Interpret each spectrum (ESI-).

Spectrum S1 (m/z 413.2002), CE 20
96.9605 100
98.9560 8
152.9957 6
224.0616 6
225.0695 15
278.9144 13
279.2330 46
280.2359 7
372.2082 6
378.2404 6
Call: Candidate ion formulas, none certain: C21H33O6S- 0.15. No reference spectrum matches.

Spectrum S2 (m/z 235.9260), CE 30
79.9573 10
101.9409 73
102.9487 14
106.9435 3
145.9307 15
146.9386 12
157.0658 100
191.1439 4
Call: Likely inorganic or metal-containing ion. Estimated probability 0.80.

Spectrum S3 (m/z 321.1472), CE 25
78.9593 100 O3P-
96.9698 45 H2O4P-
321.1471 8 precursor
Call: Ion C14H26O6P-, likely [M-H]- of C14H27O6P; structure open. Estimated probability 0.83.

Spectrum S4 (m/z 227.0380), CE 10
147.0812 3 C10H11O- loss of SO3
183.1752 1
227.0379 100 precursor
Call: Ion C10H11O4S-, likely [M-H]- of C10H12O4S; structure open. This scan alone may not settle the call. Estimated probability 0.92.

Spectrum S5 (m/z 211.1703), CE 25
59.0139 2 C2H3O2-
116.8972 1
138.9647 1
167.0711 1
167.1071 1 C10H15O2- loss of C3H8
167.1438 2 C11H19O- loss of C2H4O
182.9547 2
183.1386 1 C11H19O2- loss of C2H4
193.1598 2 C13H21O- loss of H2O
211.1703 100 precursor
Call: Ion C13H23O2-, likely [M-H]- of C13H24O2; structure open. Estimated probability 0.77.

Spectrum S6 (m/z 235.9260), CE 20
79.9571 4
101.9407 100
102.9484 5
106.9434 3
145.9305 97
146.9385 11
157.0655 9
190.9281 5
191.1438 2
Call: Likely inorganic or metal-containing ion. Estimated probability 0.80.

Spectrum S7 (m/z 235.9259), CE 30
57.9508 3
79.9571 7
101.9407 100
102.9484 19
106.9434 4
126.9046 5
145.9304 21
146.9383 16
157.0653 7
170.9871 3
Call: Likely inorganic or metal-containing ion. Estimated probability 0.80.

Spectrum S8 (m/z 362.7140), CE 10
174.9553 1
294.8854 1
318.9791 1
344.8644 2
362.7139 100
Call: Likely inorganic or metal-containing ion. Estimated probability 0.65.

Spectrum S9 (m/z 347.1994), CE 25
121.0291 3
139.1124 4 C9H15O-
171.1023 5 C9H15O3-
211.1335 2
280.9826 3
293.2118 11 C18H29O3- loss of H3ClO
303.1962 3
311.2224 100 C18H31O4- loss of HCl
312.2258 14
Call: Best ion formula, uncertain: C18H32ClO4-. Estimated probability 0.86.

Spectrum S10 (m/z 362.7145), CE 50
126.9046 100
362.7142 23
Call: Likely inorganic or metal-containing ion. This scan alone may not settle the call. Estimated probability 0.78.

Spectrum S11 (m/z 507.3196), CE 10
122.9848 100 C2H4O4P-
168.0426 37 C4H11NO4P-
448.2464 9 C21H39NO7P- loss of C3H9N
507.3219 35 precursor
Call: Ion C24H48N2O7P-, likely [M-H]- of C24H49N2O7P; structure open. Estimated probability 0.84.
Possible structures for C24H49N2O7P [M-H]- (probability): CCCCCCCCCCCCCCCC(=O)NC(COP(=O)([O-])OCC[N+](C)(C)C)C(=O)O (50%); other (50%)

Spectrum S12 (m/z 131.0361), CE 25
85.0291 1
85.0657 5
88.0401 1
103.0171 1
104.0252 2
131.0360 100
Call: Best ion formula, uncertain: C6H3N4-.

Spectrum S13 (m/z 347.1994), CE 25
121.0292 59 C7H5O2-
122.0323 3
171.1020 2
199.1700 53 C12H23O2-
200.1732 4
293.2119 35 C18H29O3- loss of H3ClO
294.2154 5
303.1957 3
311.2225 100 C18H31O4- loss of HCl
312.2259 13
Call: Best ion formula, uncertain: C18H32ClO4-. Estimated probability 0.71.

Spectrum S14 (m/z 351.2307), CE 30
272.1291 4
297.2431 2
315.2537 100 C18H35O4- loss of HCl
316.2571 14
Call: Ion C18H36ClO4-, likely [M+Cl]- of C18H36O4; structure open. Class: Fatty Acyls. Estimated probability 0.95.
Possible structures for C18H36O4 [M+Cl]- (probability): 9,10-Dihydroxystearic acid, CCCCCCCCC(O)C(O)CCCCCCCC(=O)O (30%); 9,18-dihydroxyoctadecanoic acid, O=C(O)CCCCCCCC(O)CCCCCCCCCO (23%); 10,18-dihydroxyoctadecanoic acid, O=C(O)CCCCCCCCC(O)CCCCCCCCO (8%); 10,11-dihydroxy stearic acid, CCCCCCCC(O)C(O)CCCCCCCCC(=O)O (5%); 12,18-dihydroxyoctadecanoate, O=C(O)CCCCCCCCCCC(O)CCCCCCO (5%); other (29%)

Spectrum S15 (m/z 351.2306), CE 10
315.2538 100 C18H35O4- loss of HCl
316.2572 14
351.2330 7 precursor
Call: Best ion formula, uncertain: C18H36ClO4-. Estimated probability 0.66.
Possible structures for C18H36O4 [M+Cl]- (probability): 9,10-Dihydroxystearic acid, CCCCCCCCC(O)C(O)CCCCCCCC(=O)O (13%); 9,18-dihydroxyoctadecanoic acid, O=C(O)CCCCCCCC(O)CCCCCCCCCO (10%); 10,18-dihydroxyoctadecanoic acid, O=C(O)CCCCCCCCC(O)CCCCCCCCO (7%); 12,18-dihydroxyoctadecanoate, O=C(O)CCCCCCCCCCC(O)CCCCCCO (4%); other (66%)

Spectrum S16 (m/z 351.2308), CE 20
315.2538 100 C18H35O4- loss of HCl
316.2572 14
Call: Best ion formula, uncertain: C18H36ClO4-. Estimated probability 0.66.
Possible structures for C18H36O4 [M+Cl]- (probability): 9,10-Dihydroxystearic acid, CCCCCCCCC(O)C(O)CCCCCCCC(=O)O (13%); 9,18-dihydroxyoctadecanoic acid, O=C(O)CCCCCCCC(O)CCCCCCCCCO (10%); 10,18-dihydroxyoctadecanoic acid, O=C(O)CCCCCCCCC(O)CCCCCCCCO (7%); 12,18-dihydroxyoctadecanoate, O=C(O)CCCCCCCCCCC(O)CCCCCCO (4%); other (66%)

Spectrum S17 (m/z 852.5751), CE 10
94.9251 2
303.2328 4 C20H31O2-
792.5529 56 C45H79NO8P- loss of C2H4O2
793.5567 14
852.5744 100 precursor
Call: Tentatively the lipid PE 40:5 (C45H80NO8P, [M+CH3COO]-). Estimated probability 0.65.

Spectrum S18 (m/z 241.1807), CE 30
59.0137 100 C2H3O2-
78.9590 8
117.0456 2
133.0769 7
160.9562 3
168.0429 7
181.1595 6 C12H21O- loss of C2H4O2
241.1807 3 precursor
Call: Ion C14H25O3-, likely [M-H]- of C14H26O3; structure open. Estimated probability 0.86.

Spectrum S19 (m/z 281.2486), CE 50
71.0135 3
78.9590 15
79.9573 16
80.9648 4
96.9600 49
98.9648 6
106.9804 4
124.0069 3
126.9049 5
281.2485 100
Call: Best ion formula, uncertain: C18H33O2-.

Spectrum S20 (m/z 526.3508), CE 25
465.3174 3
466.3294 100 C23H49NO6P- loss of C2H4O2
467.3329 19
Call: Best ion formula, uncertain: C25H53NO8P-. Another ion of the same compound would help confirm this. Estimated probability 0.88.

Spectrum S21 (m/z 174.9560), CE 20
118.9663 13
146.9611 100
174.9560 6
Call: Probably not a sample metabolite as such: calcium adduct ion, CaC3H3O6-. Estimated probability 0.89.

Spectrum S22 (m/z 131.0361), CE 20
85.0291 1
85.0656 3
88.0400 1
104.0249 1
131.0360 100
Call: Best ion formula, uncertain: C6H3N4-.

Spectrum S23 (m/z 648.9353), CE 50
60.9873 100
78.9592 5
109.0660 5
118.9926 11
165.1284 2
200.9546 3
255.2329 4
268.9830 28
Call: Likely inorganic or metal-containing ion. Estimated probability 0.80.

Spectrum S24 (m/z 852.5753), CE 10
303.2322 1
792.5529 45 C45H79NO8P- loss of C2H4O2
793.5568 10
852.5739 100 precursor
Call: Tentatively the lipid PE 40:5 (C45H80NO8P, [M+CH3COO]-). Estimated probability 0.65.

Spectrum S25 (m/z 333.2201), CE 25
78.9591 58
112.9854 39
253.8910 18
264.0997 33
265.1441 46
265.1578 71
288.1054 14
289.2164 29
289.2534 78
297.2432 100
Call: Tentatively the lipid FA 18:1;O (C18H34O3, [M+Cl]-).

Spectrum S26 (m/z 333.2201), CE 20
78.9590 34 CClO2-
89.0244 7 C3H5O3-
112.9855 33
253.8917 9
264.0992 6
265.1437 41
265.1578 100 C13H26ClO3- loss of C5H8
289.2169 31
289.2534 93
297.2433 89 C18H33O3- loss of HCl
Call: Tentatively the lipid FA 18:1;O (C18H34O3, [M+Cl]-). Estimated probability 0.58.

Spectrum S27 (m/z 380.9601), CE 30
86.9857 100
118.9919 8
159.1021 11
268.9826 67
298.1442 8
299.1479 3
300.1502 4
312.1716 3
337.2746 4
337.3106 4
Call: Likely inorganic or metal-containing ion. Estimated probability 0.80.

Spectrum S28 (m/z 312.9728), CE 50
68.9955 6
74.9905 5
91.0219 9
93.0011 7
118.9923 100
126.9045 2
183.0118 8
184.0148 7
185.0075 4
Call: Candidate ion formulas, none certain: C8H10ClN2O5S2- 0.12. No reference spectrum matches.

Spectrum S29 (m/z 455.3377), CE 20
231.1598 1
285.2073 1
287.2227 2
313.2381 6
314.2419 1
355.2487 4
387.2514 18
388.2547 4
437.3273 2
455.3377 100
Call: Best ion formula, uncertain: C26H47O6-.

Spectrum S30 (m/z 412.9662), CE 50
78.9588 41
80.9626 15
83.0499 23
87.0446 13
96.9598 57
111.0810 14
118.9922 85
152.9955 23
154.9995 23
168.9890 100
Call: Low-mass fragments fit 87.0446 C4H7O2-, 83.0499 C5H7O-. No formula scored well. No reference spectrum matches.

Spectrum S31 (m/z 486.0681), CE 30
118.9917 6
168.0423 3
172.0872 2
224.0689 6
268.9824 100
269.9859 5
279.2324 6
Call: Likely inorganic or metal-containing ion. Estimated probability 0.80.

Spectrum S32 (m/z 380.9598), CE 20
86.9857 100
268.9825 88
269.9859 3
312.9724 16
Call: Likely inorganic or metal-containing ion. Estimated probability 0.80.

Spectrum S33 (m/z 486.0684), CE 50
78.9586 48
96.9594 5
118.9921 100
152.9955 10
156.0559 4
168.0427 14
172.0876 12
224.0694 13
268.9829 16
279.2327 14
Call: Likely inorganic or metal-containing ion. This scan alone may not settle the call. Estimated probability 0.78.

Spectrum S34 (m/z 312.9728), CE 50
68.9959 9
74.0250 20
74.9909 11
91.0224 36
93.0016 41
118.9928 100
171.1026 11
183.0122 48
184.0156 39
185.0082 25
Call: Low-mass fragments fit 74.0250 C2H4NO2-. Possible markers: 74.0250 (glycinate). No formula scored well. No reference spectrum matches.

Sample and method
Study organism: Homo sapiens
Dataset: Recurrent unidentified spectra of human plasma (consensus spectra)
